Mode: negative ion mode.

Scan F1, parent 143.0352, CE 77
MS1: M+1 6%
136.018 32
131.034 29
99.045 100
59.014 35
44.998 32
Likely formula C6H8O4 ([M-H]-, ion C6H7O4-). (p = 0.78). tR 7.0 min.
Annotated peaks: 44.998: CHO2- (loss of C5H6O2); 59.014: C2H3O2- (loss of C4H4O2); 99.045: C5H7O2- (loss of CO2)
Structure candidates for C6H8O4 [M-H]-, most likely first: 2-methylideneglutaric acid, C=C(CCC(=O)O)C(=O)O, p=0.14; 5-propan-2-yl-1,3-dioxolane-2,4-dione, CC(C)C1OC(=O)OC1=O, p=0.10; Lactide, CC1OC(=O)C(C)OC1=O, p=0.09; 1,1-Cyclobutanedicarboxylic acid, O=C(O)C1(C(=O)O)CCC1, p=0.06; other, p=0.61

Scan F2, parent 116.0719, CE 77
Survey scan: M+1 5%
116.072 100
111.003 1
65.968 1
The ion is C5H10NO2-. This scan alone may not settle the call. tR 6.9 min.

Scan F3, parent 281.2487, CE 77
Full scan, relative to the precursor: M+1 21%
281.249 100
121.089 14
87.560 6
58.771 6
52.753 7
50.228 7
The ion is C18H33O2-. This scan alone may not settle the call. tR 7.0 min.

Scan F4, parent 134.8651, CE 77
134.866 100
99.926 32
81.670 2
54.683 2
Reads as inorganic or metal-containing ion. This scan alone may not settle the call. (p = 0.78) The spectrum may be mixed. tR 6.9 min.

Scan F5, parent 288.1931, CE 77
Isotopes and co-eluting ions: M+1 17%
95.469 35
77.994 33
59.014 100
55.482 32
Tentative composition C13H26N3O4-. This scan alone may not settle the call. Much of the strong signal is not assigned to this ion. tR 6.9 min.

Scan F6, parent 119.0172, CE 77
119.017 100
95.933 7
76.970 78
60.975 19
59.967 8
Tentative composition C4H7O2S-. Class: Sulfonyls. (p = 0.51) The spectrum may be mixed. tR 6.9 min.
Annotated peaks: 60.975: CHOS- (loss of C3H6O); 76.970: CHO2S- (loss of C3H6); 119.017: C4H7O2S- (precursor)

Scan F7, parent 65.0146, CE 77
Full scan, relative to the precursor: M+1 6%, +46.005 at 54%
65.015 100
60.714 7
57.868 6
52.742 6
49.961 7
Tentative composition C3HN2-. This scan alone may not settle the call. tR 7.0 min.

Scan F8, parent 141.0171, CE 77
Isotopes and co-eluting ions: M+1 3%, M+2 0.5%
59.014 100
Tentative composition C4H6NaO4-. This ion alone may not settle the call. (p = 0.78). tR 6.9 min.
Annotated peaks: 59.014: C2H3O2- (loss of C2H3NaO2)

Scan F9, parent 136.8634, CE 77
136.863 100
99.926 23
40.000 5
Reads as inorganic or metal-containing ion. This scan alone may not settle the call. (p = 0.78) The spectrum may be mixed. tR 7.0 min.

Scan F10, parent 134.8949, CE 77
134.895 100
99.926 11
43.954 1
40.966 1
Reads as inorganic or metal-containing ion. This scan alone may not settle the call. (p = 0.78). tR 7.0 min.

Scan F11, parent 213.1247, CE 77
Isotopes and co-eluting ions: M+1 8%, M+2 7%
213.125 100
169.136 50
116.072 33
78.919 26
Likely formula C10H18N2O3 ([M-H]-, ion C10H17N2O3-). (p = 0.81). tR 6.8 min.
Annotated peaks: 116.072: C5H10NO2- (loss of C5H7NO); 169.136: C9H17N2O- (loss of CO2); 213.125: C10H17N2O3- (precursor)

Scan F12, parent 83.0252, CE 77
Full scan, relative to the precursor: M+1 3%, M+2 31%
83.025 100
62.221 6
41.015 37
The ion is C3H3N2O-. This scan alone may not settle the call. (p = 0.96). tR 6.9 min.

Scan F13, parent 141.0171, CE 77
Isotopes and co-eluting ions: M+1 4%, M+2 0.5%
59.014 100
Tentative composition C4H6NaO4-. This ion alone may not settle the call. (p = 0.81). tR 7.0 min.
Annotated peaks: 59.014: C2H3O2- (loss of C2H3NaO2)

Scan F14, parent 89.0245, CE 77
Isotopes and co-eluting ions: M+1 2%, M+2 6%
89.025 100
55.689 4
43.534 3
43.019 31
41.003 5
The ion is C3H5O3-. (p = 1.00). tR 7.0 min.
Annotated peaks: 41.003: C2HO- (loss of CH4O2); 43.019: C2H3O- (loss of CH2O2); 89.025: C3H5O3- (precursor)

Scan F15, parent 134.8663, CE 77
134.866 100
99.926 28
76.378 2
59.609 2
Reads as inorganic or metal-containing ion. This scan alone may not settle the call. (p = 0.78) The spectrum may be mixed. tR 7.0 min.

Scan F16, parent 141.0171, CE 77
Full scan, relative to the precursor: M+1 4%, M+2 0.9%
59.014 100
Tentative composition C4H6NaO4-. This ion alone may not settle the call. (p = 0.86). tR 6.8 min.
Annotated peaks: 59.014: C2H3O2- (loss of C2H3NaO2)

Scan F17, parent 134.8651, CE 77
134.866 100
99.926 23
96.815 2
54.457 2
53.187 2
Reads as inorganic or metal-containing ion. This scan alone may not settle the call. (p = 0.78) The spectrum may be mixed. tR 6.9 min.

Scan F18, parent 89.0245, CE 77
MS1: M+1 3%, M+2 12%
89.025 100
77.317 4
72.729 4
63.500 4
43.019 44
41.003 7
The ion is C3H5O3-. (p = 1.00). tR 6.9 min.
Annotated peaks: 41.003: C2HO- (loss of CH4O2); 43.019: C2H3O- (loss of CH2O2); 89.025: C3H5O3- (precursor)

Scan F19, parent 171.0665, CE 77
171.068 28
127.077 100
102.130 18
Likely formula C8H12O4 ([M-H]-, ion C8H11O4-). This scan alone may not settle the call. (p = 0.81) The spectrum may be mixed. tR 7.0 min.
Annotated peaks: 127.077: C7H11O2- (loss of CO2); 171.068: C8H11O4- (precursor)
Structure candidates for C8H12O4 [M-H]-, most likely first: 1,4-Cyclohexanedicarboxylic acid, O=C(O)C1CCC(C(=O)O)CC1, p=0.31; other, p=0.69

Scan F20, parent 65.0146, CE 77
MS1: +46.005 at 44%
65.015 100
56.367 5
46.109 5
Tentative composition C3HN2-. This scan alone may not settle the call. tR 6.9 min.

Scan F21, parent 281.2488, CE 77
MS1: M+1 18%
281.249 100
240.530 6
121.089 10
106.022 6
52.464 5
The ion is C18H33O2-. This scan alone may not settle the call. tR 6.8 min.

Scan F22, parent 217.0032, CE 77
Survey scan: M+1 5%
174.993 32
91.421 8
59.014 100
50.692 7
Likely formula C3H8O6S ([M+HCOO]-, ion C4H9O8S-). This ion alone may not settle the call. (p = 0.72). tR 6.8 min.
Annotated peaks: 59.014: C2H3O2- (loss of C2H6O6S)

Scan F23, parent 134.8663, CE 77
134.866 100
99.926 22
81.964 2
Reads as inorganic or metal-containing ion. (p = 0.80) The spectrum may be mixed. tR 6.9 min.

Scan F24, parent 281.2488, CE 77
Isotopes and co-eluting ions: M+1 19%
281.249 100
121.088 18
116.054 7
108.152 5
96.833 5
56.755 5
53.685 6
The ion is C18H33O2-. This scan alone may not settle the call. tR 6.9 min.

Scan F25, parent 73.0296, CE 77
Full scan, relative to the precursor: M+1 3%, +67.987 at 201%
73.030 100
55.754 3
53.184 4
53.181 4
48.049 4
The ion is C3H5O2-. This scan alone may not settle the call. tR 6.9 min.

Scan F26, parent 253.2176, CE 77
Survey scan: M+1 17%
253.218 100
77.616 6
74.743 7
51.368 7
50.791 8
The ion is C16H29O2-. This scan alone may not settle the call. tR 7.0 min.

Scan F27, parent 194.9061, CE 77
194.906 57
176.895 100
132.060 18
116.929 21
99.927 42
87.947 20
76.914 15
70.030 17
Reads as inorganic or metal-containing ion. (p = 0.80). tR 6.9 min.

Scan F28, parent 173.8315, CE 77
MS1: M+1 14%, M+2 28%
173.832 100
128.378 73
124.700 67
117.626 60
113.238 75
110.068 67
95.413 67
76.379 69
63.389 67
Reads as inorganic or metal-containing ion. This scan alone may not settle the call. (p = 0.78). tR 6.9 min.

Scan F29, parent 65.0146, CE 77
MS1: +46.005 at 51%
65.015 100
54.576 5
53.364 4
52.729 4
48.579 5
The ion is C3HN2-. This scan alone may not settle the call. tR 6.9 min.

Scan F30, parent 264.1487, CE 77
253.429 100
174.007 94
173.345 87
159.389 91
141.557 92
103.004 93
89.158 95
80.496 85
Tentative composition C11H23ClN3O2-. This ion alone may not settle the call. Much of the strong signal is not assigned to this ion. tR 6.8 min.

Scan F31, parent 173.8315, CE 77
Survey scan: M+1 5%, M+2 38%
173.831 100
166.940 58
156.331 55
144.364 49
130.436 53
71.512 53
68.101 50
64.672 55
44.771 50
Reads as inorganic or metal-containing ion. This scan alone may not settle the call. (p = 0.78). tR 6.8 min.

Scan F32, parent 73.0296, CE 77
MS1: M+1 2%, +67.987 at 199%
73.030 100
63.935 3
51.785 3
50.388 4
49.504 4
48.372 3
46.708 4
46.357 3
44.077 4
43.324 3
The ion is C3H5O2-. This scan alone may not settle the call. tR 6.9 min.

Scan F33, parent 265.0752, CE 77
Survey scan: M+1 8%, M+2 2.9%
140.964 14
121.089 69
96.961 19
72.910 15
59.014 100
Tentative composition C10H17O6S-. This scan alone may not settle the call. (p = 0.78). tR 6.9 min.
Annotated peaks: 59.014: C2H3O2-; 96.961: HO4S- (loss of C10H16O2)

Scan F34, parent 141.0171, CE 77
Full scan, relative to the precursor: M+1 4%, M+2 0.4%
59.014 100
Tentative composition C4H6NaO4-. This ion alone may not settle the call. (p = 0.86). tR 6.9 min.
Annotated peaks: 59.014: C2H3O2- (loss of C2H3NaO2)

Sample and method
Organism or sample type: Escherichia coli
MS platform: Thermo Orbitrap Exploris 240
Preparation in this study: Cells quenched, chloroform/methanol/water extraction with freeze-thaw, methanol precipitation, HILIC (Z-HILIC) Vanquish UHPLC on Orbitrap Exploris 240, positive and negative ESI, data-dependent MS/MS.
Strain: clinical isolate
Material: bacterial cell pellet
Time: 2 h
Dose: 4x MIC
Title: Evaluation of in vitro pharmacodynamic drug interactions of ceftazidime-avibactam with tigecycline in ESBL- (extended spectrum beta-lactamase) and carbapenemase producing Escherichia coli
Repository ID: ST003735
